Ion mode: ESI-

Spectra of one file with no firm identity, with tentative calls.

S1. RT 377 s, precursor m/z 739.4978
116.9287 77
143.0463 39
235.1820 37
296.1982 75 C15H26N3O3-
297.2189 35
397.2462 183 C19H33N4O5-
695.4724 999 C35H63N6O8- (C2H4O lost)
739.5026 346 C37H67N6O9- precursor
Interpretation: Tentative composition C37H67N6O9-. Estimated probability 0.66.

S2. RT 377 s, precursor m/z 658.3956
88.0403 254 C3H6NO2-
115.0877 113 C5H11N2O-
154.0985 90 C7H12N3O-
193.1344 106 C11H17N2O-
210.1612 152 C11H20N3O-
228.1716 163 C11H22N3O2-
327.2036 188 C15H27N4O4-
497.3710 139 C26H49N4O5-
622.4187 999 C32H56N5O7- (HCl lost)
658.3966 84 C32H57ClN5O7- precursor
Interpretation: C32H57ClN5O7-; most likely C32H57N5O7 as [M+Cl]-. No structure assigned. Class: Peptidomimetics. Estimated probability 0.84.
Ranked candidates for C32H57N5O7 [M+Cl]-: emericellamide F, CCCCCCCCC(C)C1CC(=O)NCC(=O)NC(C(C)C)C(=O)NC(CC(C)C)C(=O)NC(C)C(=O)NC(C)C(=O)O1 (9%); emericellamide E, CCCCCCCCCC1OC(=O)C(C)NC(=O)C(C)NC(=O)C(CC(C)C)NC(=O)C(C(C)C)NC(=O)CNC(=O)C1C (8%); none of these (83%)

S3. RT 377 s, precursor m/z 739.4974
116.9286 161
126.0197 68 C5H4NO3-
143.0461 43 C5H7N2O3-
235.1818 70 C14H23N2O-
239.1276 43
252.2085 54 C14H26N3O-
270.2190 82 C14H28N3O2-
296.1983 64 C15H26N3O3-
397.2462 145 C19H33N4O5-
695.4724 999 C35H63N6O8- (C2H4O lost)
Interpretation: Tentative composition C37H67N6O9-. Estimated probability 0.66.

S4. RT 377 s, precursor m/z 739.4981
116.9289 66
143.0464 32
235.1821 31
296.1985 69 C15H26N3O3-
297.2193 31
397.2461 181 C19H33N4O5-
695.4725 999 C35H63N6O8- (C2H4O lost)
739.5003 311 C37H67N6O9- precursor
Interpretation: Tentative composition C37H67N6O9-. Estimated probability 0.66.

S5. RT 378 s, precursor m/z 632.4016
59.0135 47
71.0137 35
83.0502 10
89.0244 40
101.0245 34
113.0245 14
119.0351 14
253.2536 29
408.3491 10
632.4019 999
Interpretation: Formula candidates: C32H58NO11-, score 0.87. Assuming C32H58NO11-: assigned ions: 408.3491 C25H46NO3-, 253.2536 C17H33O-, 119.0351 C4H7O4-, 113.0245 C5H5O3-, 101.0245 C4H5O3-, 89.0244 C3H5O3-, 83.0502 C5H7O-, 71.0137 C3H3O2-, 59.0135 C2H3O2-.

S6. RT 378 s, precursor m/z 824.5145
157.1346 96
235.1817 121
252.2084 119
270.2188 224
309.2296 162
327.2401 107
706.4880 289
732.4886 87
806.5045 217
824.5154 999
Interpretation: Precursor loses H2O to 806.5045. Fragments with one fitting formula: 157.1346 C8H17N2O-.

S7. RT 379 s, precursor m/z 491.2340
333.1031 63 C23H13N2O-
339.1145 60 C22H15N2O2-
349.0981 38 C23H13N2O2-
351.1137 38 C23H15N2O2-
361.0965 56
367.1086 46 C23H15N2O3-
378.1007 86 C24H14N2O3-•
379.1080 239 C24H15N2O3-
422.1632 66 C27H22N2O3-•
491.2340 999 C32H31N2O3- precursor
Interpretation: C32H31N2O3-; most likely C32H32N2O3 as [M-H]-. No structure assigned. Estimated probability 0.90.

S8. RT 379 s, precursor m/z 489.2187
349.0983 26 C23H13N2O2-
377.0932 168 C24H13N2O3-
392.1539 21 C26H20N2O2-•
420.1490 37 C27H20N2O3-•
446.1637 24 C29H22N2O3-•
489.2190 999 C32H29N2O3- precursor
Interpretation: C32H29N2O3-; most likely C32H30N2O3 as [M-H]-. No structure assigned. Class: Prenol lipids. A better scan would help confirm this. Estimated probability 0.91.
Ranked candidates for C32H30N2O3 [M-H]-: Terrequinone A, C=CC(C)(C)c1[nH]c2ccccc2c1C1=C(O)C(CC=C(C)C)=C(c2c[nH]c3ccccc23)C(=O)C1=O (25%); C=CC(C)(C)c1[nH]c2ccccc2c1C1=C(CC=C(C)C)C(O)=C(c2c[nH]c3ccccc23)C(=O)C1=O (6%); C=CC(C)(C)n1cc(C2=C(O)C(=O)C(c3c[nH]c4ccccc34)=C(CC=C(C)C)C2=O)c2ccccc21 (in silico) (6%); none of these (63%)

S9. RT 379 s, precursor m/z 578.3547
72.9930 16 C2HO3-
98.0250 21 C4H4NO2-
99.0089 39 C4H3O3-
101.0246 34 C4H5O3-
253.2541 54 C17H33O-
340.2858 71 C20H38NO3-
398.2913 38 C22H40NO5-
578.3549 999 C28H52NO11- precursor
Interpretation: C28H52NO11-; most likely C28H53NO11 as [M-H]-. No structure assigned. Estimated probability 0.83.

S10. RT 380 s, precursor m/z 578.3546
72.9930 22 C2HO3-
98.0249 21 C4H4NO2-
99.0089 42 C4H3O3-
101.0245 44 C4H5O3-
253.2539 64 C17H33O-
340.2858 76 C20H38NO3-
354.3014 16 C21H40NO3-
398.2913 40 C22H40NO5-
578.3546 999 C28H52NO11- precursor
Interpretation: C28H52NO11-; most likely C28H53NO11 as [M-H]-. No structure assigned. Estimated probability 0.83.

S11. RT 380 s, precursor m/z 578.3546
253.2538 49 C17H33O-
340.2857 64 C20H38NO3-
398.2914 35 C22H40NO5-
578.3555 999 C28H52NO11- precursor
Interpretation: Tentative composition C28H52NO11-. Estimated probability 0.74.
Ranked candidates for C28H53NO11 [M-H]-: CCCCCCCCCCCCCCCC(=O)NC1OC(CO)C(OC2OC(CO)C(O)C(O)C2O)C(O)C1O (10%); CCCCCCCCCCCCCCC(O)C(O)C(COC1OC(CO)C(O)C(O)C1O)NC(=O)C(=O)OCC (3%); none of these (87%)

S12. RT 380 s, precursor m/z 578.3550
59.0135 14 C2H3O2-
72.9931 18 C2HO3-
98.0250 22 C4H4NO2-
99.0090 38 C4H3O3-
101.0247 39 C4H5O3-
253.2541 60 C17H33O-
340.2859 79 C20H38NO3-
354.3010 14 C21H40NO3-
398.2919 35 C22H40NO5-
578.3552 999 C28H52NO11- precursor
Interpretation: C28H52NO11-; most likely C28H53NO11 as [M-H]-. No structure assigned. Estimated probability 0.83.

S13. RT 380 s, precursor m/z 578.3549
72.9929 24 C2HO3-
98.0249 26 C4H4NO2-
99.0089 45 C4H3O3-
101.0246 45 C4H5O3-
253.2540 65 C17H33O-
340.2859 87 C20H38NO3-
398.2916 42 C22H40NO5-
578.3549 999 C28H52NO11- precursor
Interpretation: C28H52NO11-; most likely C28H53NO11 as [M-H]-. No structure assigned. Estimated probability 0.83.

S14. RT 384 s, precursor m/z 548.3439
89.0243 83 C3H5O3-
324.2908 121 C20H38NO2-
368.2809 214 C21H38NO4-
548.3452 999 C27H50NO10- precursor
Interpretation: Tentative composition C27H50NO10-. Estimated probability 0.86.

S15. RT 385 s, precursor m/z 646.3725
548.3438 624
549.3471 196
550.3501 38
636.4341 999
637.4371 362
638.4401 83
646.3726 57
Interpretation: Composition C32H57NO10P-; not identified further. A better scan would help confirm this. Much of the strong signal is not assigned to this ion.
